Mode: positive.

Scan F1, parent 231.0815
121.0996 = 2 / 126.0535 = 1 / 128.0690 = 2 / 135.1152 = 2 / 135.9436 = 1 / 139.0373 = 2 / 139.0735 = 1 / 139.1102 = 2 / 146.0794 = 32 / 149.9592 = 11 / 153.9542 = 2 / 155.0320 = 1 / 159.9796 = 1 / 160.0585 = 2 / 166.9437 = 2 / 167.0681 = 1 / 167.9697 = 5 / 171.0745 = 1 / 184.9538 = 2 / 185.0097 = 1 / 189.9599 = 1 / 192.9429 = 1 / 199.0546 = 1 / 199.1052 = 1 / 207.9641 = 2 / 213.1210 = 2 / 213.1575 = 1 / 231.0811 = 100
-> Ion formula probably C8H16NaO6+. The call may need more than this one scan. It comes off at 56 s.

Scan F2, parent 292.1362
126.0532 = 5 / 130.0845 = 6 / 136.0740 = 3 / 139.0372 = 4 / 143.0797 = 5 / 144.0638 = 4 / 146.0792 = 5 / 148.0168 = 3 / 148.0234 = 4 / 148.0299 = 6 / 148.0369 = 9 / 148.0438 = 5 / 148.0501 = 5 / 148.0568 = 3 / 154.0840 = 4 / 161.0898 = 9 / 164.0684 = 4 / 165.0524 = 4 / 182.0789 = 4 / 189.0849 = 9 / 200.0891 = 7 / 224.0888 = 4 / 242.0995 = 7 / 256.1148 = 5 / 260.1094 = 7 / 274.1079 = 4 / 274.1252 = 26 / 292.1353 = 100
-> Ion formula probably C12H22NO7+. This scan alone may not settle the call. It comes off at 64 s.
Assigned peaks: 126.0532 C6H8NO2+ (loss of C6H14O5); 130.0845 C6H12NO2+ (loss of C6H10O5); 136.0740 C8H10NO+ (loss of C4H12O6); 139.0372 C7H7O3+ (loss of C5H15NO4); 144.0638 C6H10NO3+ (loss of C6H12O4); 146.0792 C6H12NO3+ (loss of C6H10O4); 148.0369 C8H6NO2+ (loss of C4H16O5); 148.0501 C9H8O2+•; 154.0840 C8H12NO2+ (loss of C4H10O5); 164.0684 C9H10NO2+ (loss of C3H12O5); 165.0524 C9H9O3+ (loss of C3H13NO4); 182.0789 C9H12NO3+ (loss of C3H10O4); 200.0891 C9H14NO4+ (loss of C3H8O3); 224.0888 C11H14NO4+ (loss of CH8O3); 242.0995 C11H16NO5+ (loss of CH6O2); 256.1148 C12H18NO5+ (loss of 2 H2O); 260.1094 C11H18NO6+ (loss of CH4O); 274.1252 C12H20NO6+ (loss of H2O); 292.1353 C12H22NO7+ (precursor)

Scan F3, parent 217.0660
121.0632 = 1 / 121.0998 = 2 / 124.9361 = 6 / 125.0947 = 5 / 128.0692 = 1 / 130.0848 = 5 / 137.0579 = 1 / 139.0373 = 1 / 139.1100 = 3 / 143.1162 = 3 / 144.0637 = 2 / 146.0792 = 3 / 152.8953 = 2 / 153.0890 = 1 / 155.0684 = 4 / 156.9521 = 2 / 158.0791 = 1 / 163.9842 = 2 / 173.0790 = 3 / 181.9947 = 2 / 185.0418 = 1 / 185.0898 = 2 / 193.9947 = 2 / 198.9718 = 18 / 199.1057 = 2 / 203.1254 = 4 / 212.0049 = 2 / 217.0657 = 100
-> Ion formula probably C7H14NaO6+. The call may need more than this one scan. It comes off at 42 s.

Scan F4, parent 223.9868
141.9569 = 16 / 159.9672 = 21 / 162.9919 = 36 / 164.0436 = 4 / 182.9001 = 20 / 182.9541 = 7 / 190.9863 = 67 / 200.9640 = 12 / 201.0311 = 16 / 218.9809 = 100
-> Reads as inorganic or metal-containing ion. This scan alone may not settle the call. It comes off at 34 s.

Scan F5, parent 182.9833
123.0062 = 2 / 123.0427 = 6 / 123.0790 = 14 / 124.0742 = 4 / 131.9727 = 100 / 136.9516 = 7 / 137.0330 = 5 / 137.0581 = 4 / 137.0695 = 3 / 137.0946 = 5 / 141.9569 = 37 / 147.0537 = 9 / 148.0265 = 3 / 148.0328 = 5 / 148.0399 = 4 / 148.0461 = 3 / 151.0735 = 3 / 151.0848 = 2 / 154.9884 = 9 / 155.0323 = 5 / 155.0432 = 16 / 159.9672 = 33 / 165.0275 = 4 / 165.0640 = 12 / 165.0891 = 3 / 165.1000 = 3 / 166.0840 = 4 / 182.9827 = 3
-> Reads as inorganic or metal-containing ion. It comes off at 54 s.

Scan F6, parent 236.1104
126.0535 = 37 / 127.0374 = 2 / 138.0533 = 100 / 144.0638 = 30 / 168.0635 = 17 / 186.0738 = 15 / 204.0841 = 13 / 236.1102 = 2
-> [M+H]+ of C9H17NO6; probably Methyl 2-acetamido-2-deoxy-glucopyranoside, COC1OC(CO)C(O)C(O)C1NC(C)=O or a near isomer. Class: Organooxygen compounds. It comes off at 56 s.
Assigned peaks: 126.0535 C6H8NO2+ (loss of C3H10O4); 138.0533 C7H8NO2+ (loss of C2H10O4); 144.0638 C6H10NO3+ (loss of C3H8O3); 168.0635 C8H10NO3+ (loss of CH8O3); 186.0738 C8H12NO4+ (loss of CH6O2); 204.0841 C8H14NO5+ (loss of CH4O); 236.1102 C9H18NO6+ (precursor)

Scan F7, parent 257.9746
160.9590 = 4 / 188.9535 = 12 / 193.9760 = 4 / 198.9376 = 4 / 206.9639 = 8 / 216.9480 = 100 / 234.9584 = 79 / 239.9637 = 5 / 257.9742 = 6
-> Reads as inorganic or metal-containing ion. It comes off at 35 s.

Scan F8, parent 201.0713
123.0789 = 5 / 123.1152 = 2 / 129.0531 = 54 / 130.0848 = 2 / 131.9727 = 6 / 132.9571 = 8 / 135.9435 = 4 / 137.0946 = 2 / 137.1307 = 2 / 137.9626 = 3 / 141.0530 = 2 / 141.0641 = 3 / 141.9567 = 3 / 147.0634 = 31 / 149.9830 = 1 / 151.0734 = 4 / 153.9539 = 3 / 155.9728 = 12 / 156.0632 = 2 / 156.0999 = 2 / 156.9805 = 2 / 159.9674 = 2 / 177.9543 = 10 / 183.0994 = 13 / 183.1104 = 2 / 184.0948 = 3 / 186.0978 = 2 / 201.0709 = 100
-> Small ions: 147.0634 C6H11O4+, 129.0531 C6H9O3+. It comes off at 59 s.

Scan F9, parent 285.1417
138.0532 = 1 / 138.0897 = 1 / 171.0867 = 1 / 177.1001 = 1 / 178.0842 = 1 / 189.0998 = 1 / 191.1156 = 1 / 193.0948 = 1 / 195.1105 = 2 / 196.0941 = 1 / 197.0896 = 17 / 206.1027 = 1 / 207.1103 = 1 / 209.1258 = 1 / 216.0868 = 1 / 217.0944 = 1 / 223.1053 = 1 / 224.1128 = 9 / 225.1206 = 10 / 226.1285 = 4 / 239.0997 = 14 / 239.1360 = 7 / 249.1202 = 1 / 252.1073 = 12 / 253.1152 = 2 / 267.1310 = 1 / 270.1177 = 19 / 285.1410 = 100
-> Likely Palythene, CC=CNC1=C(OC)C(=NCC(=O)O)CC(O)(CO)C1 (C13H20N2O5, [M+H]+). It comes off at 56 s.
Assigned peaks: 138.0532 C7H8NO2+ (loss of C6H13NO3); 178.0842 C10H12NO2+ (loss of C3H9NO3); 189.0998 C11H13N2O+ (loss of C2H8O4); 193.0948 C10H13N2O2+ (loss of C3H8O3); 195.1105 C10H15N2O2+ (loss of C3H6O3); 197.0896 C9H13N2O3+ (loss of C4H8O2); 224.1128 C11H16N2O3+•; 225.1206 C11H17N2O3+ (loss of C2H4O2); 226.1285 C11H18N2O3+•; 239.0997 C11H15N2O4+ (loss of C2H6O); 239.1360 C12H19N2O3+ (loss of CH2O2); 249.1202 C13H17N2O3+ (loss of 2 H2O); 252.1073 C12H16N2O4+•; 253.1152 C12H17N2O4+ (loss of CH4O); 267.1310 C13H19N2O4+ (loss of H2O); 270.1177 C12H18N2O5+•; 285.1410 C13H21N2O5+ (precursor)
Chance of each structure for C13H20N2O5 [M+H]+: Palythene, CC=CNC1=C(OC)C(=NCC(=O)O)CC(O)(CO)C1: 76%; none of these: 24%

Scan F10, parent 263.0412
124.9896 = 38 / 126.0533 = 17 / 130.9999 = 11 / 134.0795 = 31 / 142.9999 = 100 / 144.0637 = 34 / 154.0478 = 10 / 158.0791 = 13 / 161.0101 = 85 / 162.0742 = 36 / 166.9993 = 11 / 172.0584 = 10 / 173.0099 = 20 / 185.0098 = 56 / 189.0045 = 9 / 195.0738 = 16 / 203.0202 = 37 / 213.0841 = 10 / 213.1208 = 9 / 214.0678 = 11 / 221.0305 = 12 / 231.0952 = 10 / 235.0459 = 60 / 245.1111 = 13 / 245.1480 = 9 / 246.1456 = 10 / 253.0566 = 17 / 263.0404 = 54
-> Mass differences fit CO to 235.0459, C2H2O to 221.0305, C2H4O2 to 203.0202, C5H8O4 to 130.9999. Small ions: 172.0584 C7H10NO4+, 162.0742 C6H12NO4+, 158.0791 C7H12NO3+, 154.0478 C7H8NO3+, 144.0637 C6H10NO3+, 126.0533 C6H8NO2+. It comes off at 60 s.

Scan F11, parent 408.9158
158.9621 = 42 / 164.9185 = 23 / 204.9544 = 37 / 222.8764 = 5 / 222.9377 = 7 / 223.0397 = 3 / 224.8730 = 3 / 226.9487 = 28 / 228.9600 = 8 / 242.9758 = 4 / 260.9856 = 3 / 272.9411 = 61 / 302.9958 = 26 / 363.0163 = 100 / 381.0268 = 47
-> Reads as inorganic or metal-containing ion. It comes off at 37 s.

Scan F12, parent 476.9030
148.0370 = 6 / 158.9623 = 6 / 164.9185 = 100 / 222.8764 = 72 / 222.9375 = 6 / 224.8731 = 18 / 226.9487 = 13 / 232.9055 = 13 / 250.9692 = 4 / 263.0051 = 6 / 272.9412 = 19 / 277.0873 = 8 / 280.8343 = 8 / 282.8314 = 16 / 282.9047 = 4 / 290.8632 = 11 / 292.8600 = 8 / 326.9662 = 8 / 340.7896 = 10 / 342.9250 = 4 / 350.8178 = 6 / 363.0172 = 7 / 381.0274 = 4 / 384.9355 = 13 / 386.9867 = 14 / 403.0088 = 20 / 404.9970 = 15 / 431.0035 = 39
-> Reads as inorganic or metal-containing ion. It comes off at 37 s.

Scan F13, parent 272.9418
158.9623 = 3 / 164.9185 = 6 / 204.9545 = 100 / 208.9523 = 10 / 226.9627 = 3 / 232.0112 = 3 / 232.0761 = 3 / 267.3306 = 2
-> Reads as inorganic or metal-containing ion. It comes off at 36 s.

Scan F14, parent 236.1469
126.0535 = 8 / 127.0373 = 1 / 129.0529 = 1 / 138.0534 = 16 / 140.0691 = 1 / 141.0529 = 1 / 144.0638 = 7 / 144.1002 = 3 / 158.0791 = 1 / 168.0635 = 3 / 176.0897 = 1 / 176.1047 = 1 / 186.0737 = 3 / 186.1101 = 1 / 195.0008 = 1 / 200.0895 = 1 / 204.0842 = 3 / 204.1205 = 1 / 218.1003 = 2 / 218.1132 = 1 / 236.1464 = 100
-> Small ions: 144.1002 C7H14NO2+. It comes off at 39 s.

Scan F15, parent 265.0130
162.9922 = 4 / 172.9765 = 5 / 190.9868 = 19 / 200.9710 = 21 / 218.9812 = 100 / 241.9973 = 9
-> Reads as metal adduct ion. It comes off at 33 s.

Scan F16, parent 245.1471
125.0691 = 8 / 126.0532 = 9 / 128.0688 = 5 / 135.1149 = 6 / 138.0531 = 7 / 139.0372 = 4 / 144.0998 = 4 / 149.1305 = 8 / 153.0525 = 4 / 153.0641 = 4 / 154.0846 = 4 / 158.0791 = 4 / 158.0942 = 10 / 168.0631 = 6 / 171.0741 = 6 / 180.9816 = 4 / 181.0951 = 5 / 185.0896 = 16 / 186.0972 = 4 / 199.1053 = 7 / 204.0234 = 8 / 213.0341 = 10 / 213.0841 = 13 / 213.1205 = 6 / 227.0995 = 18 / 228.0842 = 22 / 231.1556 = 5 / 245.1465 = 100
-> Ion formula probably C11H21N2O4+. Another ion of the same compound would help confirm this. It comes off at 60 s.

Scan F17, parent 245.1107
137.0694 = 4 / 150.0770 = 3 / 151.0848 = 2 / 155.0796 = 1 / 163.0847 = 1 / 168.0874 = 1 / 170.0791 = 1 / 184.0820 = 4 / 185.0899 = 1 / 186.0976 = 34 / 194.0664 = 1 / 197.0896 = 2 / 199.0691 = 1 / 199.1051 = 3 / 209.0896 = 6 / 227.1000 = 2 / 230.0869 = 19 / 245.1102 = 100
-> Likely Palythine, COC1=C(NCC(=O)O)CC(O)(CO)CC1=N (C10H16N2O5, [M+H]+). Class: Carboxylic acids and derivatives. It comes off at 40 s.
Assigned peaks: 137.0694 C7H9N2O+ (loss of C3H8O4); 151.0848 C8H11N2O+ (loss of C2H6O4); 184.0820 C8H12N2O3+•; 197.0896 C9H13N2O3+ (loss of CH4O2); 199.1051 C9H15N2O3+ (loss of CH2O2); 209.0896 C10H13N2O3+ (loss of 2 H2O); 227.1000 C10H15N2O4+ (loss of H2O); 230.0869 C9H14N2O5+•; 245.1102 C10H17N2O5+ (precursor)
Chance of each structure for C10H16N2O5 [M+H]+: Palythine, COC1=C(NCC(=O)O)CC(O)(CO)CC1=N: 79%; none of these: 21%

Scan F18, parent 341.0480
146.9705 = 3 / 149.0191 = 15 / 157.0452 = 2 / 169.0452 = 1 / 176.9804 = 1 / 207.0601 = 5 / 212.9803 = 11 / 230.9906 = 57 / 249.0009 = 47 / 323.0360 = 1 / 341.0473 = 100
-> [M+Na]+ of C9H18O10S; a weak lead is O=S(=O)(O)CC1OC(OCC(O)CO)C(O)C(O)C1O or something close to it. It comes off at 39 s.
Assigned peaks: 146.9705 C2H4NaO4S+ (loss of C7H14O6); 249.0009 C6H10NaO7S+ (loss of C3H8O3); 341.0473 C9H18NaO10S+ (precursor)
Chance of each structure for C9H18O10S [M+Na]+: O=S(=O)(O)CC1OC(OCC(O)CO)C(O)C(O)C1O: 42%; O=S(=O)(O)CC1OC(OC(CO)CO)C(O)C(O)C1O: 31%; none of these: 27%

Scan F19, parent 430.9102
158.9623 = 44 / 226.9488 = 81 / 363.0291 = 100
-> Reads as inorganic or metal-containing ion. It comes off at 37 s.

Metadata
MS platform: Orbitrap Fusion
Preparation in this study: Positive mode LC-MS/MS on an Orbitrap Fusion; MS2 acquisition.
Method: positive mode, MS2, Orbitrap Fusion
Title: DOM Interlab-LCMS 2021 - lab20
Repository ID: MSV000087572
